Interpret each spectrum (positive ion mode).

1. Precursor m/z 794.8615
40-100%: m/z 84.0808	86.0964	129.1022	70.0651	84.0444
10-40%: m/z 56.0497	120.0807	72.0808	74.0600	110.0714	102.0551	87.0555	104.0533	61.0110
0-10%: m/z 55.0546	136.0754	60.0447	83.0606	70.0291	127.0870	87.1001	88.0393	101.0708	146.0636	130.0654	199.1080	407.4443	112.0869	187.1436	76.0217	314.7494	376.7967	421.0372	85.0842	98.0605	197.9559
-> Small ions: 136.0754 C8H10NO+, 129.1022 C6H13N2O+, 127.0870 C6H11N2O+, 120.0807 C8H10N+, 110.0714 C5H8N3+, 102.0551 C4H8NO2+, 101.0708 C4H9N2O+, 88.0393 C3H6NO2+, 87.0555 C3H7N2O+, 86.0964 C5H12N+, 84.0808 C5H10N+, 84.0444 C4H6NO+, 83.0606 C4H7N2+, 74.0600 C3H8NO+, 72.0808 C4H10N+, 70.0651 C4H8N+, 70.0291 C3H4NO+, 60.0447 C2H6NO+, 56.0497 C3H6N+, 55.0546 C4H7+. Often a marker: 120.0807 (phenylalanine immonium), 110.0714 (histidine immonium), 86.0964 (leucine or isoleucine immonium); isomers are possible. Observed at 303 s.

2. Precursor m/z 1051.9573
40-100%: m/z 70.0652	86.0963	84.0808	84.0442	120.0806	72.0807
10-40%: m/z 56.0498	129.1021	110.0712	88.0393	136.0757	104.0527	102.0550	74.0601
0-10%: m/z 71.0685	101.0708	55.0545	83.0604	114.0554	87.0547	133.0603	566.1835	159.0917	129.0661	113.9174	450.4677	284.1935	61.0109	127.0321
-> Small ions: 159.0917 C10H11N2+, 136.0757 C8H10NO+, 129.1021 C6H13N2O+, 129.0661 C5H9N2O2+, 120.0806 C8H10N+, 114.0554 C5H8NO2+, 110.0712 C5H8N3+, 102.0550 C4H8NO2+, 101.0708 C4H9N2O+, 88.0393 C3H6NO2+, 87.0547 C3H7N2O+, 86.0963 C5H12N+, 84.0808 C5H10N+, 84.0442 C4H6NO+, 83.0604 C4H7N2+, 74.0601 C3H8NO+, 72.0807 C4H10N+, 70.0652 C4H8N+, 56.0498 C3H6N+, 55.0545 C4H7+. Often a marker: 120.0806 (phenylalanine immonium), 110.0712 (histidine immonium), 86.0963 (leucine or isoleucine immonium); isomers are possible. Observed at 305 s.

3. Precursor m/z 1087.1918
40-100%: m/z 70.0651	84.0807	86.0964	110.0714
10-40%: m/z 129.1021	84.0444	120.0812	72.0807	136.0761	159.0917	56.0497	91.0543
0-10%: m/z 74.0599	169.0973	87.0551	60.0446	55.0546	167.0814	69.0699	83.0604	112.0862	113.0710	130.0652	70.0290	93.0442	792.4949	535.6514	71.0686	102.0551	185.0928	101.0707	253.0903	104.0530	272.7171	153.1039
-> Small ions: 169.0973 C8H13N2O2+, 167.0814 C8H11N2O2+, 159.0917 C10H11N2+, 136.0761 C8H10NO+, 130.0652 C9H8N+, 129.1021 C6H13N2O+, 120.0812 C8H10N+, 113.0710 C5H9N2O+, 110.0714 C5H8N3+, 91.0543 C7H7+, 87.0551 C3H7N2O+, 86.0964 C5H12N+, 84.0807 C5H10N+, 84.0444 C4H6NO+, 83.0604 C4H7N2+, 74.0599 C3H8NO+, 72.0807 C4H10N+, 70.0651 C4H8N+, 69.0699 C5H9+, 60.0446 C2H6NO+, 56.0497 C3H6N+, 55.0546 C4H7+. Often a marker: 136.0761 (tyrosine immonium), 120.0812 (phenylalanine immonium), 110.0714 (histidine immonium); isomers are possible. Observed at 298 s.

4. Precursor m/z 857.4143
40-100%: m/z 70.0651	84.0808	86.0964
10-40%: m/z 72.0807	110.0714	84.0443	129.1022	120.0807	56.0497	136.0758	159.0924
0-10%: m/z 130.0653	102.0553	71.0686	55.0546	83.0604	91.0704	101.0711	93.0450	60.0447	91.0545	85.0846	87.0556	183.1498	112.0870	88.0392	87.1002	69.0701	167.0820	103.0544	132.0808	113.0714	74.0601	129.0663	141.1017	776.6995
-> Small ions: 136.0758 C8H10NO+, 130.0653 C9H8N+, 129.1022 C6H13N2O+, 120.0807 C8H10N+, 110.0714 C5H8N3+, 102.0553 C4H8NO2+, 86.0964 C5H12N+, 84.0808 C5H10N+, 84.0443 C4H6NO+, 72.0807 C4H10N+, 70.0651 C4H8N+, 56.0497 C3H6N+, 55.0546 C4H7+. Often a marker: 120.0807 (phenylalanine immonium), 110.0714 (histidine immonium), 86.0964 (leucine or isoleucine immonium); isomers are possible. Observed at 307 s.

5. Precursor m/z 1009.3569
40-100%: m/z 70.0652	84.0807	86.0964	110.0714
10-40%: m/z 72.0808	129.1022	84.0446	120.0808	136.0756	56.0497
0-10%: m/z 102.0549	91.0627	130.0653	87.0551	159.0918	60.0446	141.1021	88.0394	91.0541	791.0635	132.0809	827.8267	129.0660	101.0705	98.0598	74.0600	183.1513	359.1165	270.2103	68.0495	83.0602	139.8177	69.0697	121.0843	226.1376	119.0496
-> Small ions: 159.0918 C10H11N2+, 141.1021 C7H13N2O+, 136.0756 C8H10NO+, 130.0653 C9H8N+, 129.1022 C6H13N2O+, 120.0808 C8H10N+, 110.0714 C5H8N3+, 102.0549 C4H8NO2+, 88.0394 C3H6NO2+, 87.0551 C3H7N2O+, 86.0964 C5H12N+, 84.0807 C5H10N+, 84.0446 C4H6NO+, 72.0808 C4H10N+, 70.0652 C4H8N+, 60.0446 C2H6NO+, 56.0497 C3H6N+. Often a marker: 136.0756 (tyrosine immonium), 120.0808 (phenylalanine immonium), 110.0714 (histidine immonium); isomers are possible. Observed at 306 s.

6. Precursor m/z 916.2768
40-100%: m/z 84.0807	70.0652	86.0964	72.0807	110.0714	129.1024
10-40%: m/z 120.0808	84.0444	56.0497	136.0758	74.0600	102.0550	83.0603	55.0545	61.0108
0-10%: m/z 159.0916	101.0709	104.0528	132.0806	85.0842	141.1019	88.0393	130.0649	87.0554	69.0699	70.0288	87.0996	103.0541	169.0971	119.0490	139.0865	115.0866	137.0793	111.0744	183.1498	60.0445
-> Small ions: 159.0916 C10H11N2+, 136.0758 C8H10NO+, 132.0806 C9H10N+, 130.0649 C9H8N+, 129.1024 C6H13N2O+, 120.0808 C8H10N+, 110.0714 C5H8N3+, 103.0541 C8H7+, 102.0550 C4H8NO2+, 101.0709 C4H9N2O+, 88.0393 C3H6NO2+, 87.0554 C3H7N2O+, 86.0964 C5H12N+, 84.0807 C5H10N+, 84.0444 C4H6NO+, 83.0603 C4H7N2+, 74.0600 C3H8NO+, 72.0807 C4H10N+, 70.0652 C4H8N+, 70.0288 C3H4NO+, 69.0699 C5H9+, 56.0497 C3H6N+, 55.0545 C4H7+. Often a marker: 136.0758 (tyrosine immonium), 120.0808 (phenylalanine immonium), 110.0714 (histidine immonium); isomers are possible. Observed at 312 s.

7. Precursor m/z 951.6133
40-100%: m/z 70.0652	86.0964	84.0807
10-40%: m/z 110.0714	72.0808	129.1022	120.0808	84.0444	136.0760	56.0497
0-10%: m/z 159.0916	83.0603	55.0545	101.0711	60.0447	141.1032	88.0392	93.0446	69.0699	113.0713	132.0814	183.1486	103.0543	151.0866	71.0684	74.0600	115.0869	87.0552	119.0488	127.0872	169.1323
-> Small ions: 159.0916 C10H11N2+, 136.0760 C8H10NO+, 129.1022 C6H13N2O+, 120.0808 C8H10N+, 110.0714 C5H8N3+, 101.0711 C4H9N2O+, 86.0964 C5H12N+, 84.0807 C5H10N+, 84.0444 C4H6NO+, 83.0603 C4H7N2+, 72.0808 C4H10N+, 70.0652 C4H8N+, 60.0447 C2H6NO+, 56.0497 C3H6N+, 55.0545 C4H7+. Often a marker: 136.0760 (tyrosine immonium), 120.0808 (phenylalanine immonium), 110.0714 (histidine immonium); isomers are possible. Observed at 300 s.

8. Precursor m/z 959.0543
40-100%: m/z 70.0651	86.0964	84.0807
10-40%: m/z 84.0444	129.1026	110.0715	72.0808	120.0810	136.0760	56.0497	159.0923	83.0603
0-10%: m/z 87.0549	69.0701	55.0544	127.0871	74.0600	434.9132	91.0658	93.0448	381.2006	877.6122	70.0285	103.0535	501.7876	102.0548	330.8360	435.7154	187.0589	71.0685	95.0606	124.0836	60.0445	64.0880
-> Small ions: 159.0923 C10H11N2+, 136.0760 C8H10NO+, 129.1026 C6H13N2O+, 127.0871 C6H11N2O+, 120.0810 C8H10N+, 110.0715 C5H8N3+, 102.0548 C4H8NO2+, 93.0448 C5H5N2+, 87.0549 C3H7N2O+, 86.0964 C5H12N+, 84.0807 C5H10N+, 84.0444 C4H6NO+, 83.0603 C4H7N2+, 74.0600 C3H8NO+, 72.0808 C4H10N+, 70.0651 C4H8N+, 70.0285 C3H4NO+, 69.0701 C5H9+, 56.0497 C3H6N+, 55.0544 C4H7+. Often a marker: 136.0760 (tyrosine immonium), 120.0810 (phenylalanine immonium), 110.0715 (histidine immonium); isomers are possible. Observed at 304 s.

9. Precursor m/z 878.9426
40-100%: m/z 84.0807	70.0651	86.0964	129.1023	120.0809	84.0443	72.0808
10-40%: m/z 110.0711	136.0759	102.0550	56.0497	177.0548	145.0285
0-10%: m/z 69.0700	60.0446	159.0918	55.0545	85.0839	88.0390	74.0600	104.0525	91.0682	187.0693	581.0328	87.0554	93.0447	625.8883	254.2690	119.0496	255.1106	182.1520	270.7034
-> Small ions: 159.0918 C10H11N2+, 136.0759 C8H10NO+, 129.1023 C6H13N2O+, 120.0809 C8H10N+, 110.0711 C5H8N3+, 102.0550 C4H8NO2+, 93.0447 C5H5N2+, 88.0390 C3H6NO2+, 87.0554 C3H7N2O+, 86.0964 C5H12N+, 84.0807 C5H10N+, 84.0443 C4H6NO+, 74.0600 C3H8NO+, 72.0808 C4H10N+, 70.0651 C4H8N+, 69.0700 C5H9+, 60.0446 C2H6NO+, 56.0497 C3H6N+, 55.0545 C4H7+. Often a marker: 136.0759 (tyrosine immonium), 120.0809 (phenylalanine immonium), 110.0711 (histidine immonium); isomers are possible. Observed at 310 s.

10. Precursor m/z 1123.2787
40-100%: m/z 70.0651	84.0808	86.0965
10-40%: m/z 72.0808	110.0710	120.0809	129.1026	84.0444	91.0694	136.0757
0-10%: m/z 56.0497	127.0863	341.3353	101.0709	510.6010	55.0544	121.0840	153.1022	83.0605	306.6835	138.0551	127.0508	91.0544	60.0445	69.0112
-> Small ions: 153.1022 C8H13N2O+, 138.0551 C7H8NO2+, 136.0757 C8H10NO+, 129.1026 C6H13N2O+, 127.0863 C6H11N2O+, 127.0508 C5H7N2O2+, 120.0809 C8H10N+, 110.0710 C5H8N3+, 101.0709 C4H9N2O+, 91.0544 C7H7+, 86.0965 C5H12N+, 84.0808 C5H10N+, 84.0444 C4H6NO+, 83.0605 C4H7N2+, 72.0808 C4H10N+, 70.0651 C4H8N+, 60.0445 C2H6NO+, 56.0497 C3H6N+, 55.0544 C4H7+. Often a marker: 120.0809 (phenylalanine immonium), 110.0710 (histidine immonium), 86.0965 (leucine or isoleucine immonium); isomers are possible. Observed at 307 s.

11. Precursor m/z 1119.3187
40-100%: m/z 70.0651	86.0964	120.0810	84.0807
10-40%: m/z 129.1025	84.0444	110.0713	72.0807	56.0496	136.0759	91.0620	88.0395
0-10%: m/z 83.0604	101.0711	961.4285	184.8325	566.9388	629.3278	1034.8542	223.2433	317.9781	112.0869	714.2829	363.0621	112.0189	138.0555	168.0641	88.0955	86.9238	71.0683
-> Small ions: 138.0555 C7H8NO2+, 136.0759 C8H10NO+, 129.1025 C6H13N2O+, 120.0810 C8H10N+, 112.0869 C5H10N3+, 110.0713 C5H8N3+, 101.0711 C4H9N2O+, 88.0395 C3H6NO2+, 86.0964 C5H12N+, 84.0807 C5H10N+, 84.0444 C4H6NO+, 83.0604 C4H7N2+, 72.0807 C4H10N+, 70.0651 C4H8N+, 56.0496 C3H6N+. Often a marker: 136.0759 (tyrosine immonium), 120.0810 (phenylalanine immonium), 110.0713 (histidine immonium); isomers are possible. Observed at 309 s.

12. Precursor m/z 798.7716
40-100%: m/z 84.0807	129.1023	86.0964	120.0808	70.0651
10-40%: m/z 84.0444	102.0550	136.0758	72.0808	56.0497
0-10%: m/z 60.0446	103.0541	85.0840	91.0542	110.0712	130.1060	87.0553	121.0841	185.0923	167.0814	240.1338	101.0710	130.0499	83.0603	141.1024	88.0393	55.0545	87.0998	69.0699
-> Small ions: 136.0758 C8H10NO+, 129.1023 C6H13N2O+, 120.0808 C8H10N+, 110.0712 C5H8N3+, 103.0541 C8H7+, 102.0550 C4H8NO2+, 91.0542 C7H7+, 86.0964 C5H12N+, 84.0807 C5H10N+, 84.0444 C4H6NO+, 72.0808 C4H10N+, 70.0651 C4H8N+, 60.0446 C2H6NO+, 56.0497 C3H6N+. Often a marker: 136.0758 (tyrosine immonium), 120.0808 (phenylalanine immonium), 86.0964 (leucine or isoleucine immonium); isomers are possible. Observed at 303 s.

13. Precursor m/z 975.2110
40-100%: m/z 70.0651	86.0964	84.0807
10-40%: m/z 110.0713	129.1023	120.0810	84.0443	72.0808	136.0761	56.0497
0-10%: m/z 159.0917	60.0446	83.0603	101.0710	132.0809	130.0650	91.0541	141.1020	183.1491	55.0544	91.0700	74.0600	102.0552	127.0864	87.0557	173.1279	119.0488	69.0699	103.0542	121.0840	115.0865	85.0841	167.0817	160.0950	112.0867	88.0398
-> Small ions: 159.0917 C10H11N2+, 141.1020 C7H13N2O+, 136.0761 C8H10NO+, 132.0809 C9H10N+, 130.0650 C9H8N+, 129.1023 C6H13N2O+, 127.0864 C6H11N2O+, 120.0810 C8H10N+, 110.0713 C5H8N3+, 102.0552 C4H8NO2+, 101.0710 C4H9N2O+, 91.0541 C7H7+, 87.0557 C3H7N2O+, 86.0964 C5H12N+, 84.0807 C5H10N+, 84.0443 C4H6NO+, 83.0603 C4H7N2+, 74.0600 C3H8NO+, 72.0808 C4H10N+, 70.0651 C4H8N+, 60.0446 C2H6NO+, 56.0497 C3H6N+, 55.0544 C4H7+. Often a marker: 136.0761 (tyrosine immonium), 120.0810 (phenylalanine immonium), 110.0713 (histidine immonium); isomers are possible. Observed at 301 s.

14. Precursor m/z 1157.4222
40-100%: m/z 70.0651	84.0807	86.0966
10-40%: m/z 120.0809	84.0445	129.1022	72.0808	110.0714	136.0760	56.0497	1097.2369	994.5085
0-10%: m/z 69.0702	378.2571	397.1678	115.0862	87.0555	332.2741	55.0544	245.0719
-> Small ions: 136.0760 C8H10NO+, 129.1022 C6H13N2O+, 120.0809 C8H10N+, 115.0862 C5H11N2O+, 110.0714 C5H8N3+, 87.0555 C3H7N2O+, 86.0966 C5H12N+, 84.0807 C5H10N+, 84.0445 C4H6NO+, 72.0808 C4H10N+, 70.0651 C4H8N+, 69.0702 C5H9+, 56.0497 C3H6N+, 55.0544 C4H7+. Often a marker: 136.0760 (tyrosine immonium), 120.0809 (phenylalanine immonium), 110.0714 (histidine immonium); isomers are possible. Observed at 300 s.

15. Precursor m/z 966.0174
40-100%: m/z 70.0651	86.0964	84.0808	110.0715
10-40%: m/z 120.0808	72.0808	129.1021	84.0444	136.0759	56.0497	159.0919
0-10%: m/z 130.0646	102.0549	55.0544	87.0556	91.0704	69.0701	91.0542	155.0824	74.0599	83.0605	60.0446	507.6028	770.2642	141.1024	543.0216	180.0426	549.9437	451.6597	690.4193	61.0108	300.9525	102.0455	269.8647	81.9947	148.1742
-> Small ions: 159.0919 C10H11N2+, 136.0759 C8H10NO+, 130.0646 C9H8N+, 129.1021 C6H13N2O+, 120.0808 C8H10N+, 110.0715 C5H8N3+, 102.0549 C4H8NO2+, 91.0542 C7H7+, 87.0556 C3H7N2O+, 86.0964 C5H12N+, 84.0808 C5H10N+, 84.0444 C4H6NO+, 83.0605 C4H7N2+, 74.0599 C3H8NO+, 72.0808 C4H10N+, 70.0651 C4H8N+, 69.0701 C5H9+, 60.0446 C2H6NO+, 56.0497 C3H6N+, 55.0544 C4H7+. Often a marker: 136.0759 (tyrosine immonium), 120.0808 (phenylalanine immonium), 110.0715 (histidine immonium); isomers are possible. Observed at 301 s.

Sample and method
Sample origin: Mus musculus
Mass spectrometer: Q Exactive
Study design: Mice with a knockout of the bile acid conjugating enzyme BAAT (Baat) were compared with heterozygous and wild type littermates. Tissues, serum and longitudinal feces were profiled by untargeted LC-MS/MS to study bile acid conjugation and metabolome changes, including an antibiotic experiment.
Material: cecum
Extract: 70% methanol
Data set: BAAT knockout mouse metabolome
